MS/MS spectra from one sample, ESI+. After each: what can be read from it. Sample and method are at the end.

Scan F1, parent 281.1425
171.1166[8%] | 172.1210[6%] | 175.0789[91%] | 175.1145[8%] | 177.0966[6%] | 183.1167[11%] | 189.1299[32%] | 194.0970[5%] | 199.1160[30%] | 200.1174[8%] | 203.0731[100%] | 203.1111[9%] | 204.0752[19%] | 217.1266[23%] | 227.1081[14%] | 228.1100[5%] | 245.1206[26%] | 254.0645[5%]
Losses from the precursor: 2 H2O to 245.1206, CH2O2 + H2O to 217.1266. It comes off at 244 s.

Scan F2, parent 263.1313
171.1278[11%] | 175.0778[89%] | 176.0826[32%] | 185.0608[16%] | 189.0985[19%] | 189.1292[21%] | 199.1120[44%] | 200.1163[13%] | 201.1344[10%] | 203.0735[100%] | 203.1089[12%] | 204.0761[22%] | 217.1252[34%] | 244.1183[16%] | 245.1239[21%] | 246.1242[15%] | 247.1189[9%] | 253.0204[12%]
Best ion formula, uncertain: C12H23O4S+. It comes off at 245 s.

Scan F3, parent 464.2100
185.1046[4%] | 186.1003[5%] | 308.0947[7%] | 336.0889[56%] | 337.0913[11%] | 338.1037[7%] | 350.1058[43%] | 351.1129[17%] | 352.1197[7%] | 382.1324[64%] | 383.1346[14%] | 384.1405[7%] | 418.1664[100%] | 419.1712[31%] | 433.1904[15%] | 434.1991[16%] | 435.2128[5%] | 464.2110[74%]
Losses from the precursor: CH2O to 434.1991. Tentative formulas, best first: C24H34NO6S+, score 0.30. It comes off at 258 s.

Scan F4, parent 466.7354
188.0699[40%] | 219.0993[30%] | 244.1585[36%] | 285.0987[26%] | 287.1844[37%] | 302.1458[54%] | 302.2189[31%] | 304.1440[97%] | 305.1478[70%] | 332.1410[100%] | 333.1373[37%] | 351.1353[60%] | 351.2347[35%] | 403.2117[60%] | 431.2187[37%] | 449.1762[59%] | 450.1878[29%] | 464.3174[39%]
Best ion formula, uncertain: C12H2BrCl6O2+. Some main peaks are unassigned, so the spectrum may be mixed. It comes off at 297 s.

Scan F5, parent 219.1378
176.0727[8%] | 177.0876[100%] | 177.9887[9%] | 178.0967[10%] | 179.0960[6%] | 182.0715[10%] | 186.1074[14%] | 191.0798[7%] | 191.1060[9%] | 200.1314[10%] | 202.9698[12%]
Ion formula C14H19O2+; adduct and structure open. This scan alone may not settle the call. Some main peaks are unassigned, so the spectrum may be mixed. It comes off at 309 s.

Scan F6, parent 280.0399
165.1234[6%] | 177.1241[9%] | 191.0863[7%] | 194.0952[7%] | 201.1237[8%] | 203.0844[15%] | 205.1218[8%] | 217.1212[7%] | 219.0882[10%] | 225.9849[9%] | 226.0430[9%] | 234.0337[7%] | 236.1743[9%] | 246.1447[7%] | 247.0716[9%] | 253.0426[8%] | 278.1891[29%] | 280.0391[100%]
Losses from the precursor: CH2O2 to 234.0337. It comes off at 316 s.

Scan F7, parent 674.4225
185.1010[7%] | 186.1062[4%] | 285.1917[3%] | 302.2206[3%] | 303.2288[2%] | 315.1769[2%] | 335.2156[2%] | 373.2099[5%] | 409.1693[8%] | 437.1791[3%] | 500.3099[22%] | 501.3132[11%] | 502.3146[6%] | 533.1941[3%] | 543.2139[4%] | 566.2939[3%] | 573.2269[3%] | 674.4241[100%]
Best ion formula, uncertain: C36H61NNaO9+. This ion alone may not settle the call. Confidence 0.65. It comes off at 316 s.
Assigned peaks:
- 674.4241 C36H61NNaO9+ (precursor)
- 500.3099 C28H45NaO6+•
- 409.1693 C18H28NNaO8+•
- 373.2099 C18H31NO7+•
- 315.1769 C14H28NaO6+
- 303.2288 C18H32NaO2+

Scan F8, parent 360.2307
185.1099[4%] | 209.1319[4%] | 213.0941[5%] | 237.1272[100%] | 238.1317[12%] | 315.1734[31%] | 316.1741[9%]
Losses from the precursor: C2H7N to 315.1734. Tentative formulas, best first: C25H30NO+, score 0.21; C17H34N3O3S+, score 0.14. It comes off at 328 s.

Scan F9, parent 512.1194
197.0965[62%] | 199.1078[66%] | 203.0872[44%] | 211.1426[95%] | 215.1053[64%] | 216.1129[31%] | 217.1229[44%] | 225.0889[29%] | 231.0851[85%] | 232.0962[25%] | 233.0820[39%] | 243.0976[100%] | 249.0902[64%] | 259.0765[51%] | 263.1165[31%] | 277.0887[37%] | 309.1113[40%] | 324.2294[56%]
Unassigned. It comes off at 348 s.

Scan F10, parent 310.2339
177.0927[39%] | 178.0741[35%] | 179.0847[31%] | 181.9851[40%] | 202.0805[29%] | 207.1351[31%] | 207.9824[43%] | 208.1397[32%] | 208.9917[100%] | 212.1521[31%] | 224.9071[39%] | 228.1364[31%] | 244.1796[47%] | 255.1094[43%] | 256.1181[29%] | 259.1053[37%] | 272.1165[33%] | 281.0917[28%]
Best ion formula, uncertain: C16H33NNaO3+. This ion alone may not settle the call. Some main peaks are unassigned, so the spectrum may be mixed. It comes off at 351 s.

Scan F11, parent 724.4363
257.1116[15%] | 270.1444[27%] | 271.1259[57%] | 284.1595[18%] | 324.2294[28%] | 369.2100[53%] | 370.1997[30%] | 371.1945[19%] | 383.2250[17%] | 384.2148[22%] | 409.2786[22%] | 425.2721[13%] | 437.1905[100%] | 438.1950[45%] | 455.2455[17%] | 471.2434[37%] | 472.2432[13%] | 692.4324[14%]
Tentative formulas, best first: C37H62N3O11+, score 0.09. It comes off at 352 s.

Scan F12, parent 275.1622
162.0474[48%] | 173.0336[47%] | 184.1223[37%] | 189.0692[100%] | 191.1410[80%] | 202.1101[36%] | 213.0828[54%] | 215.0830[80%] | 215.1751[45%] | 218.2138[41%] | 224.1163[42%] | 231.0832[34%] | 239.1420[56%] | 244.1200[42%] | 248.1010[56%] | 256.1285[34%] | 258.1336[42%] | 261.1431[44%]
Losses from the precursor: CH5N to 244.1200, 2 H2O to 239.1420. It comes off at 360 s.

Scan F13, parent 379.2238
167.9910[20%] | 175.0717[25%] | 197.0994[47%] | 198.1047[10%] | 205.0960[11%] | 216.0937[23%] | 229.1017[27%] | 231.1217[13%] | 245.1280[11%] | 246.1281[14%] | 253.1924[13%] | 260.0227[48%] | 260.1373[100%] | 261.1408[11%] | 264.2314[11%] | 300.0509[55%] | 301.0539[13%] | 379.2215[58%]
Ion formula C23H32NaO3+; adduct and structure open. This ion alone may not settle the call. It comes off at 438 s.

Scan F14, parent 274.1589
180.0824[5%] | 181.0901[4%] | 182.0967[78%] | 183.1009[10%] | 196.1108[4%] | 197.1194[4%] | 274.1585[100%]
Tentative formulas, best first: C20H20N+, score 0.92. The first would be C20H19N as [M+H]+. It comes off at 442 s.

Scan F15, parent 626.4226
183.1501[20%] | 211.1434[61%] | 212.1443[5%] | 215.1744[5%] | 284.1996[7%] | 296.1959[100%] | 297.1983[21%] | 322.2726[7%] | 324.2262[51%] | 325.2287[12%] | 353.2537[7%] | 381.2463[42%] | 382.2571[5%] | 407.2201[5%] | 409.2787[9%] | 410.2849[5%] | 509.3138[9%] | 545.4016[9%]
Best ion formula, uncertain: C30H56N7O7+. Confidence 0.56. It comes off at 450 s.
Possible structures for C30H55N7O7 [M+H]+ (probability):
- CC(C)CC(CO)NC(=O)C(CCC(N)=O)NC(=O)C(C)(C)NC(=O)C(C)(C)NC(=O)C(CC(C)C)NC(=O)C1CCCN1 (in silico) 10%
- something else 90%
Assigned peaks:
- 545.4016 C26H53N6O6+
- 410.2849 C18H40N3O7+
- 381.2463 C14H33N6O6+
- 296.1959 C15H26N3O3+
- 215.1744 C11H23N2O2+
- 211.1434 C11H19N2O2+

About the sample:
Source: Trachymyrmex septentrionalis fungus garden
MS platform: maXis
Study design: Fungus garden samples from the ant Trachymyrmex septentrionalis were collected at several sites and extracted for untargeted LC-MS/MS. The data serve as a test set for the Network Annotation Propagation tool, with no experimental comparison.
Run details: extract: dichloromethane/methanol; method: C18 reversed phase, ESI, maXis Q-TOF; material: fungus garden
Study: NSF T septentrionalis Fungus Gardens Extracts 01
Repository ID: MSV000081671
